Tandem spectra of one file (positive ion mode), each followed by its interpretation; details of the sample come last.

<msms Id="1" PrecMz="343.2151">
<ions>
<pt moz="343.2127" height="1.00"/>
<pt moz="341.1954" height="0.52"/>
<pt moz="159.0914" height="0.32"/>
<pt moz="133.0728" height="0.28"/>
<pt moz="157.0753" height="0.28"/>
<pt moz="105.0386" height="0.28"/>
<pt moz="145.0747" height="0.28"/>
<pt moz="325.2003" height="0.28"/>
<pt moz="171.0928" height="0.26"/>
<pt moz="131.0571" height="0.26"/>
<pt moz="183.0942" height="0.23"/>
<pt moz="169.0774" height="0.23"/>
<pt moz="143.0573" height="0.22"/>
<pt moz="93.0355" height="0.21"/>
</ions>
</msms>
No annotation. Retention 5.0 min.

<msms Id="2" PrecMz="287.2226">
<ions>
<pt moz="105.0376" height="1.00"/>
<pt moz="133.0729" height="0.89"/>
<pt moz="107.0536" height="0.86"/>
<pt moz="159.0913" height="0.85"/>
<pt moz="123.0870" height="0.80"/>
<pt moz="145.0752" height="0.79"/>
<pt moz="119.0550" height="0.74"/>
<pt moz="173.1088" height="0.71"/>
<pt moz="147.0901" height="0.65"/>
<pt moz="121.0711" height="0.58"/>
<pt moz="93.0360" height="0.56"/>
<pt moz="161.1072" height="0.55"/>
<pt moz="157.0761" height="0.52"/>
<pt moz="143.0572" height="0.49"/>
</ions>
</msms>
By mass alone: 161.1072 C10H13N2+, 157.0761 C10H9N2+. Retention 5.0 min.

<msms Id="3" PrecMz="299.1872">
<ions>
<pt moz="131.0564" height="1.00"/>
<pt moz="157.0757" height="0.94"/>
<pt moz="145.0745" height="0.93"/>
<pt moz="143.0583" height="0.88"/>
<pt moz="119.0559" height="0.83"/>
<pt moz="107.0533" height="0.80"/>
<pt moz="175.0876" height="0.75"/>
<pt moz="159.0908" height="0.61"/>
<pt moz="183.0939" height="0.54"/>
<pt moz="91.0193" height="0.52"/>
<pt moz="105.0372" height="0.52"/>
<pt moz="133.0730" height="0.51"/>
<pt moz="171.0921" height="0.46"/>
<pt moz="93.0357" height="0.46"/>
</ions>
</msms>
By mass alone: 171.0921 C11H11N2+, 157.0757 C10H9N2+. Retention 5.1 min.

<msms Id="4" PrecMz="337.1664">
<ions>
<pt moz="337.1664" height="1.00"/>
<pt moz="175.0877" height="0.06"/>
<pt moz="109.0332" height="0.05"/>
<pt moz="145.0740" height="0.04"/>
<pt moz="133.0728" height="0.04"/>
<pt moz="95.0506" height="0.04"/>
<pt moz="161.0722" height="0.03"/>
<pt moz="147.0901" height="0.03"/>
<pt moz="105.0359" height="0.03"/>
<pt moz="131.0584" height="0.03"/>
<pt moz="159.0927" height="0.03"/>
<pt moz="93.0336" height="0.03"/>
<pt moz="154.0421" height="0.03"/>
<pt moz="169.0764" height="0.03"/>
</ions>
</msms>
By mass alone: 169.0764 C11H9N2+, 93.0336 C6H5O+. Retention 5.1 min.

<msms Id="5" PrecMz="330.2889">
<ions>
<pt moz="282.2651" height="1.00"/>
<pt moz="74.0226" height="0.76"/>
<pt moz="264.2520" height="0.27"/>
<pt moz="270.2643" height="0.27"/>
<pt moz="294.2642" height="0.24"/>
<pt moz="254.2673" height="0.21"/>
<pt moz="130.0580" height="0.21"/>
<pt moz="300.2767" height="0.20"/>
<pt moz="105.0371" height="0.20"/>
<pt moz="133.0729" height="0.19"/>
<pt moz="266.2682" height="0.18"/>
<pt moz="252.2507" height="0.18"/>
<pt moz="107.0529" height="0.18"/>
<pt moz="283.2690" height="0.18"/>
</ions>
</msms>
Neutral losses: CH2O to 300.2767. Retention 5.2 min.

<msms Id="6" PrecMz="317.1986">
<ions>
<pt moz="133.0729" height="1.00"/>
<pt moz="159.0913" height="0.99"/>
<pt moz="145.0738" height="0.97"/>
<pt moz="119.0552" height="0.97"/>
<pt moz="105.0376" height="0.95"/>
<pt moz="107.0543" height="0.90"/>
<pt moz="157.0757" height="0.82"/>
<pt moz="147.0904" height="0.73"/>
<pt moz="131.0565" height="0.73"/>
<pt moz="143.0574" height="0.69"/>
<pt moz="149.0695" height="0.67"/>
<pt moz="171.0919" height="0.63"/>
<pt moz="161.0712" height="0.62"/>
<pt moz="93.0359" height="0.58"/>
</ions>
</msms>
By mass alone: 171.0919 C11H11N2+, 157.0757 C10H9N2+. Retention 5.2 min.

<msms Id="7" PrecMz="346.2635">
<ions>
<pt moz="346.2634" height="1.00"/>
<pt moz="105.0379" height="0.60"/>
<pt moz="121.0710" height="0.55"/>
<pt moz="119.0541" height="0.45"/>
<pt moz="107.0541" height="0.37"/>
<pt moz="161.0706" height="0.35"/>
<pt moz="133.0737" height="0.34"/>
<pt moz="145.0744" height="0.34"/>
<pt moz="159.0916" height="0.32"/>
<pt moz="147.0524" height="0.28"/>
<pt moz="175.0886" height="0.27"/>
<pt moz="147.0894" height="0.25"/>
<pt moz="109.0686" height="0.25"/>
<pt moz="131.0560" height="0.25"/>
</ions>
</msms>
Not annotated. Retention 5.3 min.

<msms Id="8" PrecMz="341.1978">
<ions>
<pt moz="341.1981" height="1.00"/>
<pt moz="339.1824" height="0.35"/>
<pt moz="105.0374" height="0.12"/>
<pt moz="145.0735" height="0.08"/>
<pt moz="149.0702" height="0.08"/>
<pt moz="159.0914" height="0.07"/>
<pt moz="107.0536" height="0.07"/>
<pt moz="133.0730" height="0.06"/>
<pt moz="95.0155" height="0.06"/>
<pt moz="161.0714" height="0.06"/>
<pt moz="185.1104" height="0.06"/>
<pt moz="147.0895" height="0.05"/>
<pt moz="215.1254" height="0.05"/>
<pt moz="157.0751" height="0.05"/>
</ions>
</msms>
Not annotated. Retention 5.3 min.

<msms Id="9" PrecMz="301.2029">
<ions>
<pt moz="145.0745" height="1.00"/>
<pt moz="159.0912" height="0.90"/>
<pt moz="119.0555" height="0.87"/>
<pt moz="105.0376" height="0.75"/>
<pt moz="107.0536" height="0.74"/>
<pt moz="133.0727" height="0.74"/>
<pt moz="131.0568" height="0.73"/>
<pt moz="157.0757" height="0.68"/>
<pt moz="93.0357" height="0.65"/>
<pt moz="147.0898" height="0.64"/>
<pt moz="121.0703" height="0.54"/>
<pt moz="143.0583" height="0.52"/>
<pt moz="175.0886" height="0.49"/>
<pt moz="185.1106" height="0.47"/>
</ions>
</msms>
By mass alone: 157.0757 C10H9N2+. Retention 5.3 min.

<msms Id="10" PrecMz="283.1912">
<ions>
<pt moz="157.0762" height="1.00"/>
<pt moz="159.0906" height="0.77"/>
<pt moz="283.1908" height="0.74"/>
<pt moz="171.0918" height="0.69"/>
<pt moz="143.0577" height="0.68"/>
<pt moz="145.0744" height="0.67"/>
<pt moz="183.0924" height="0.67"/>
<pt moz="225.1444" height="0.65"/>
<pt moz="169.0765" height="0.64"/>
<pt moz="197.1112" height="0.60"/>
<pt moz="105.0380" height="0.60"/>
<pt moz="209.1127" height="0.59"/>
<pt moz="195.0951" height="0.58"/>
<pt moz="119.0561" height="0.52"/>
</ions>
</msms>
By mass alone: 171.0918 C11H11N2+, 169.0765 C11H9N2+, 157.0762 C10H9N2+. Retention 5.3 min.

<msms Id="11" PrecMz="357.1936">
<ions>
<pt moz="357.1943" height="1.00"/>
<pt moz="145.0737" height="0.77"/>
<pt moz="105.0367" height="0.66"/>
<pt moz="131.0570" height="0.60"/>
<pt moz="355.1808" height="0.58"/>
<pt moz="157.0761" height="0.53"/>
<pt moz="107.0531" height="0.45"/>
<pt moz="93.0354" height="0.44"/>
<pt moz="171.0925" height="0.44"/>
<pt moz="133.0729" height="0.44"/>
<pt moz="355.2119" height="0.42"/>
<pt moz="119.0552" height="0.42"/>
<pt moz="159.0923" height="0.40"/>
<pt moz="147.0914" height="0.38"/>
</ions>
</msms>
By mass alone: 157.0761 C10H9N2+, 147.0914 C9H11N2+. Retention 5.3 min.

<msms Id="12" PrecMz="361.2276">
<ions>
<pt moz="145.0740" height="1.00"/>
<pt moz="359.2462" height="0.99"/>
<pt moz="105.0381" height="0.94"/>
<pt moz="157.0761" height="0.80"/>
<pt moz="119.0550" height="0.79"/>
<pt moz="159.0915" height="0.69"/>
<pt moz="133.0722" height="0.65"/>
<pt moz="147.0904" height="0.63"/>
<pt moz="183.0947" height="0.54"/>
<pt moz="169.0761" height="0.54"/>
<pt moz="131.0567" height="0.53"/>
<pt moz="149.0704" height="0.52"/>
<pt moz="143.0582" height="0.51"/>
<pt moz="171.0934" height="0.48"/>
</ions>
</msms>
By mass alone: 157.0761 C10H9N2+. Retention 5.4 min.

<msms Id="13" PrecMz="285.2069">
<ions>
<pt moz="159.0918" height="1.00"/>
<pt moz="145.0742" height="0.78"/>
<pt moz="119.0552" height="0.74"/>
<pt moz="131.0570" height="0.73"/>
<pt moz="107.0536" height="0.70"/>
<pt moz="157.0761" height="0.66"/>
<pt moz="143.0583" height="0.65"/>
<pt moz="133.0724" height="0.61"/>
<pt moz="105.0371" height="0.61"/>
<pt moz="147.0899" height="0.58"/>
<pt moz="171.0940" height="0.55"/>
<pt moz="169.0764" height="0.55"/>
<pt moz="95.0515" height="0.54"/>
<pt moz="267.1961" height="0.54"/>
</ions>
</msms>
Neutral losses: H2O to 267.1961. By mass alone: 169.0764 C11H9N2+, 157.0761 C10H9N2+. Retention 5.4 min.

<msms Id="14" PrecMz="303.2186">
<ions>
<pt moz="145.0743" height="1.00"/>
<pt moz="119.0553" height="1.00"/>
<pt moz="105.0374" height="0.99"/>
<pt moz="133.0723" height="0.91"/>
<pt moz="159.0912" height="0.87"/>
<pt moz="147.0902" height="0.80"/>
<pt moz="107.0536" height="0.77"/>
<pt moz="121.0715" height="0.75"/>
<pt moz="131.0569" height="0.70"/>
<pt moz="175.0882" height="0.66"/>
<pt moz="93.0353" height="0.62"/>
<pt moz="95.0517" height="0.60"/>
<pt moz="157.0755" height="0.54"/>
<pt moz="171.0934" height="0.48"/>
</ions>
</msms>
By mass alone: 157.0755 C10H9N2+. Retention 5.4 min.

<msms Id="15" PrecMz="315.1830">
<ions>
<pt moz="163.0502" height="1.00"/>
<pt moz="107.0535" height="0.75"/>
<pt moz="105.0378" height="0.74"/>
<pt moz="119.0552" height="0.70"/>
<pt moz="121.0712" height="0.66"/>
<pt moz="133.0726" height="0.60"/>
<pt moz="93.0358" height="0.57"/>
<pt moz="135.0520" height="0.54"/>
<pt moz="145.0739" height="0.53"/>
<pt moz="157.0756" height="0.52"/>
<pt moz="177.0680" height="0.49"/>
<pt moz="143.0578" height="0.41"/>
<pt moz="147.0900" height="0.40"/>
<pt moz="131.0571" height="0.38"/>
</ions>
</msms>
By mass alone: 157.0756 C10H9N2+. Retention 5.4 min.

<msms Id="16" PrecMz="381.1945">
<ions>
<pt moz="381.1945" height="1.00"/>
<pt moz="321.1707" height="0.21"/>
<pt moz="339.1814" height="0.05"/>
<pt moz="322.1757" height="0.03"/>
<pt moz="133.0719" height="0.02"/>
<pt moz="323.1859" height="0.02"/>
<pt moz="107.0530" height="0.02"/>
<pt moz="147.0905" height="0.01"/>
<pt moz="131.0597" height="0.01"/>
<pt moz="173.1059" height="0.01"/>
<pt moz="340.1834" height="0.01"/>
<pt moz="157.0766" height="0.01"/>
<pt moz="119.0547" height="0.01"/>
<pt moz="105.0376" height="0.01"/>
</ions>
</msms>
Tentative composition C19H22FN8+. A better scan would help confirm this. (p = 0.63). Retention 5.4 min.
Peaks:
131.0597: C8H7N2+
157.0766: C10H9N2+
321.1707: C17H19N7+•
381.1945: C19H22FN8+ precursor
Candidates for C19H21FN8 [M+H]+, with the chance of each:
Nc1nc(CN2CCN(c3ccccn3)CC2)nc(Nc2ccc(F)cc2)n1, p=21%
not listed, p=79%

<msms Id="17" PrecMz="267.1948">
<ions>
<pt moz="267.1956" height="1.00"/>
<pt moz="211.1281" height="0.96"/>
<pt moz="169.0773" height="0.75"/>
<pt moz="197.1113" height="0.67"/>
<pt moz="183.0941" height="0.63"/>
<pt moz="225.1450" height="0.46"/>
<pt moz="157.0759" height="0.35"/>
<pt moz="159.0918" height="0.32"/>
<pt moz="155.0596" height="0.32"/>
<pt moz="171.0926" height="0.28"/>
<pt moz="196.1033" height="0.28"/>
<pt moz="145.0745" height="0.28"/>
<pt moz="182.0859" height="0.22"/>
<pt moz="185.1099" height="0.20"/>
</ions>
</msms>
Not annotated. Retention 5.6 min.

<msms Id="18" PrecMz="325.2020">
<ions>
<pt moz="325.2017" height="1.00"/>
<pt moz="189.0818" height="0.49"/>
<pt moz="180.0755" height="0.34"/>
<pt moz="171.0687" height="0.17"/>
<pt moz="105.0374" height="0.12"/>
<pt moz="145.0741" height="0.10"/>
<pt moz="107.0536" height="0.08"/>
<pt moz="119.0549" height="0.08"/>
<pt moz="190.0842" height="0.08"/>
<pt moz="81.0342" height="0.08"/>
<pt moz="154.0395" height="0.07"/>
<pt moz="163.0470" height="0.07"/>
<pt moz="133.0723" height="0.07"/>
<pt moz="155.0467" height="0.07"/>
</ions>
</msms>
No annotation. Retention 5.6 min.

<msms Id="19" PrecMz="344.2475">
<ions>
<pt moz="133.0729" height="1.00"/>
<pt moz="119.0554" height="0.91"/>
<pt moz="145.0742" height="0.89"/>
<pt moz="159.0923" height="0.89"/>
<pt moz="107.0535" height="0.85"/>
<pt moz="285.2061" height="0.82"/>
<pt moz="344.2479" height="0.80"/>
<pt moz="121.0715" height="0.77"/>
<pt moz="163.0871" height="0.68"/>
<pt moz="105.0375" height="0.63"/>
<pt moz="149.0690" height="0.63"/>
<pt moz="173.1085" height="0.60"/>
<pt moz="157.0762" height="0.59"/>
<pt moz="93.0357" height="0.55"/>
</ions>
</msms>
Unassigned. Retention 5.7 min.

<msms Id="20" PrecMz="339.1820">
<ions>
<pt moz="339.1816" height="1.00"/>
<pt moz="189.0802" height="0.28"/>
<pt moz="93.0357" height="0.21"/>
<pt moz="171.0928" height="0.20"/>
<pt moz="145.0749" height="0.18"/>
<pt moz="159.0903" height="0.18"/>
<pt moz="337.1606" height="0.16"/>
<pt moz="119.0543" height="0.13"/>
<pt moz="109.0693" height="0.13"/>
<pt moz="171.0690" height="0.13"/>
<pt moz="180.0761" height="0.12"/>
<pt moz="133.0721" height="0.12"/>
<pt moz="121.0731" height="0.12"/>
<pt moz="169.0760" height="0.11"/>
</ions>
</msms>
Tentative composition C18H27O6+. Possibly formed in the source. Some main peaks are unassigned, so the spectrum may be mixed. Retention 5.7 min.

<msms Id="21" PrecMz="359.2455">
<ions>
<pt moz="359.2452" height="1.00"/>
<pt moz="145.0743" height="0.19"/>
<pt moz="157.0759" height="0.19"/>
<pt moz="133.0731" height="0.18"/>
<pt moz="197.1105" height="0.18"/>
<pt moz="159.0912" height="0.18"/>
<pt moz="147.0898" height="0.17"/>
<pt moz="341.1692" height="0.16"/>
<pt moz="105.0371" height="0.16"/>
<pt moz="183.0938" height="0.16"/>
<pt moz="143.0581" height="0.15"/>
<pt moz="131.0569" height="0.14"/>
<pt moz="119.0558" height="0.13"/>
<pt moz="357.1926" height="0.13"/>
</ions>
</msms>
By mass alone: 157.0759 C10H9N2+. Retention 5.7 min.

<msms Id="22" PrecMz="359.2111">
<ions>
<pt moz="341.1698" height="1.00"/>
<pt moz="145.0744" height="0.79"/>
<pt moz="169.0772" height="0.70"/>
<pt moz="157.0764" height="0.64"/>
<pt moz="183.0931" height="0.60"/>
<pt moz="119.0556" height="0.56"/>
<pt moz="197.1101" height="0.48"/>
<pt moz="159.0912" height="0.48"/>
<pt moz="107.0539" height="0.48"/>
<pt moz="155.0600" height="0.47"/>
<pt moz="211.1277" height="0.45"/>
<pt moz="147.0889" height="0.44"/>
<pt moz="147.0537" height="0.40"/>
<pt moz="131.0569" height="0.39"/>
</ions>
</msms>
By mass alone: 157.0764 C10H9N2+. Retention 5.7 min.

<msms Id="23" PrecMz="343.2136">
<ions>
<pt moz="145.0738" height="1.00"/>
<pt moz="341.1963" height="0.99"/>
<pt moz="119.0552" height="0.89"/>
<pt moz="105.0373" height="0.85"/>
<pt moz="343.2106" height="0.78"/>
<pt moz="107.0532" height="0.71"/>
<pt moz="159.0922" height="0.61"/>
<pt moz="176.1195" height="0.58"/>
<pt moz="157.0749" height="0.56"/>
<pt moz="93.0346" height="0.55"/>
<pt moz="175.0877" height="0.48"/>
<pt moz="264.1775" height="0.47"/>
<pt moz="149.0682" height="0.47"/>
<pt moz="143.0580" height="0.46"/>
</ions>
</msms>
No annotation. Retention 5.7 min.

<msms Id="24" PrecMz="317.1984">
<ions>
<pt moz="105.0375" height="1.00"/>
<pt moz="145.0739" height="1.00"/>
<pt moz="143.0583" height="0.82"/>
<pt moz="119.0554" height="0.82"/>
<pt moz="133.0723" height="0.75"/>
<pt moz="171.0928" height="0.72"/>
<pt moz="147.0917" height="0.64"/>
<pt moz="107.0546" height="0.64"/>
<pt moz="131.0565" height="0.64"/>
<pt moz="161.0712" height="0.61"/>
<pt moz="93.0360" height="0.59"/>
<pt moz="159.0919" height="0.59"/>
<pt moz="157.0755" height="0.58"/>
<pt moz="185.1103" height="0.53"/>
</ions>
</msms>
By mass alone: 157.0755 C10H9N2+, 147.0917 C9H11N2+. Retention 5.8 min.

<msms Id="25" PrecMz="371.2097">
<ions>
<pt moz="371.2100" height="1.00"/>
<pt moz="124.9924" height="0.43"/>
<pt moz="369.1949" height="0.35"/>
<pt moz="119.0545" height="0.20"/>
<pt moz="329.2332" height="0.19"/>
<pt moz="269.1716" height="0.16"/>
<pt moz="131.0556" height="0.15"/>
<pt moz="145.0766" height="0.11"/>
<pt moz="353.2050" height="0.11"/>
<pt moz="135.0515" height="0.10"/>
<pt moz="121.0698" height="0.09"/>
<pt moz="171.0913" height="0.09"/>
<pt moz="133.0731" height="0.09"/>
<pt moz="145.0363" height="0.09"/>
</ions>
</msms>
By mass alone: 171.0913 C11H11N2+, 145.0766 C9H9N2+. Retention 5.8 min.

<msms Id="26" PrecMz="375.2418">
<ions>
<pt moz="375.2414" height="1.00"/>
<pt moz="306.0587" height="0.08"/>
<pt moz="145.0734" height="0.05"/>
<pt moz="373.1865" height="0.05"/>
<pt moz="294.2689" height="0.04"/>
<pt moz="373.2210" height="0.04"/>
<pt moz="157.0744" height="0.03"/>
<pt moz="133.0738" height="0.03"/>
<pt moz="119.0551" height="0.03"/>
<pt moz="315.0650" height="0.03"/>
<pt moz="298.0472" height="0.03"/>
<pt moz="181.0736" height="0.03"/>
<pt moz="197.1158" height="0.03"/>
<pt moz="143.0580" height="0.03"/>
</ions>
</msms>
Unknown. Retention 5.9 min.

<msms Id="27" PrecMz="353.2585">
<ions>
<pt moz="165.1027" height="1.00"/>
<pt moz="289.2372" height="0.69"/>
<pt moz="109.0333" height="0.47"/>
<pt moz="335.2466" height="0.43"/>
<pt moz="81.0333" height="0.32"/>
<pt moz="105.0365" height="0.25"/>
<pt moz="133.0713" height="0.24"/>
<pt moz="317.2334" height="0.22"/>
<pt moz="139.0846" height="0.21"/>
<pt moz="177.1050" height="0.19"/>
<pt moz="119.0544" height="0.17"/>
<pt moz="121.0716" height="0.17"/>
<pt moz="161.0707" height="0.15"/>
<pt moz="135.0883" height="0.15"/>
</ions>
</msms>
Neutral losses: H2O to 335.2466. By mass alone: 165.1027 C9H13N2O+, 81.0333 C5H5O+. Retention 5.9 min.

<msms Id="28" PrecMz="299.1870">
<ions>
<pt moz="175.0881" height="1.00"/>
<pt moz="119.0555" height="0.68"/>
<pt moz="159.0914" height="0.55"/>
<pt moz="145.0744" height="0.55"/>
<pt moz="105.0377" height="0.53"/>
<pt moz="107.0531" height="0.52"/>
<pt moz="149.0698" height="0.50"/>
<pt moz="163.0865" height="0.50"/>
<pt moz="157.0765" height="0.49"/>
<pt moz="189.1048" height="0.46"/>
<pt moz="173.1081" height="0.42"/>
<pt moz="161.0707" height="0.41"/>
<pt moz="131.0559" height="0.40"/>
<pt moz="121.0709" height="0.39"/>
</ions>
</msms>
By mass alone: 157.0765 C10H9N2+. Retention 6.0 min.

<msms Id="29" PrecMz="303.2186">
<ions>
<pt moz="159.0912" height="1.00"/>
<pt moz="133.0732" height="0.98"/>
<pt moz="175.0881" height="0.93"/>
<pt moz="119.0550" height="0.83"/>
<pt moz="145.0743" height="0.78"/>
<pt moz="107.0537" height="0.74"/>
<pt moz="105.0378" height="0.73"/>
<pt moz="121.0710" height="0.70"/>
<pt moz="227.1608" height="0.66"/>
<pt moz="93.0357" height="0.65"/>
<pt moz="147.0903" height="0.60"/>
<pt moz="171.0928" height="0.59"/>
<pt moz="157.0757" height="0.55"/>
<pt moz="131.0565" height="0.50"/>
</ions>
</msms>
By mass alone: 157.0757 C10H9N2+. Retention 6.0 min.

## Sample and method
Sample origin: Sarcophyton trocheliophorum
MS platform: maXis
Latitude and longitude as deposited: 7.70 N, 134.56 E
Method: C18 reverse phase, ESI positive, maXis
Material: soft coral crude extract
Extract: dichloromethane-methanol (1:1)
Dataset: Sarcophyton coral samples from Palau
Accession: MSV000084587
